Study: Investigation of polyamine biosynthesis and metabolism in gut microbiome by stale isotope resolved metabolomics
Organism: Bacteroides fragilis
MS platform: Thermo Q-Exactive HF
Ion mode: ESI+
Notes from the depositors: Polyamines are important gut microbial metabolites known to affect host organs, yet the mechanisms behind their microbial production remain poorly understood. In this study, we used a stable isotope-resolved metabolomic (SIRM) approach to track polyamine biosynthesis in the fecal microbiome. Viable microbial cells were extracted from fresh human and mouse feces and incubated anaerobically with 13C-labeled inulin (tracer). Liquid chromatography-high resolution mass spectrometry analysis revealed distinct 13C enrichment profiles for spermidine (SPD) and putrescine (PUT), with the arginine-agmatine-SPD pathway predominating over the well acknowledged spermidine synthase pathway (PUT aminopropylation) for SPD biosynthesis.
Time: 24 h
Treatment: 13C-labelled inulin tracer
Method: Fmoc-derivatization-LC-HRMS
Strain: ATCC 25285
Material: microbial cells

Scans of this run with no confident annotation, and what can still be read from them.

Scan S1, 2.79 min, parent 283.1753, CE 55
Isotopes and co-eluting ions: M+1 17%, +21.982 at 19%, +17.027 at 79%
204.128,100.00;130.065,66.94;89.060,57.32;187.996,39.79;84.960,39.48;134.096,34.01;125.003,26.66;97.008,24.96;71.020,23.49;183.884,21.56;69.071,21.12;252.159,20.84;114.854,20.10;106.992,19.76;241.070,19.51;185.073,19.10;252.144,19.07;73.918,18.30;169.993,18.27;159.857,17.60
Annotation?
Low-mass fragments fit 89.060 C4H9O2+, 69.071 C5H9+. Often a marker: 89.060 (polyethylene glycol unit); isomers are possible. Formula: undetermined. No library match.

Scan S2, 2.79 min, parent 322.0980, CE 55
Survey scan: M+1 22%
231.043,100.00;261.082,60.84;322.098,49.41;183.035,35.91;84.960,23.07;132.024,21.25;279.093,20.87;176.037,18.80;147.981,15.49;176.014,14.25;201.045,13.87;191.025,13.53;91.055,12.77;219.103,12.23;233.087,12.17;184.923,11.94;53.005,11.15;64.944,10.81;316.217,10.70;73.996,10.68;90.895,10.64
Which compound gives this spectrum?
Neutral losses: HNCO to 279.093. Low-mass fragments fit 91.055 C7H7+. Formula: undetermined. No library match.

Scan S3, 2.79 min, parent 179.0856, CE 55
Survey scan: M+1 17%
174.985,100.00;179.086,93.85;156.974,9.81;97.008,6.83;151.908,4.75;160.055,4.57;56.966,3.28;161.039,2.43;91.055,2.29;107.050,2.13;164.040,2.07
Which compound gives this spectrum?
Ion formula C14H11+; adduct and structure open. May be an in-source fragment.
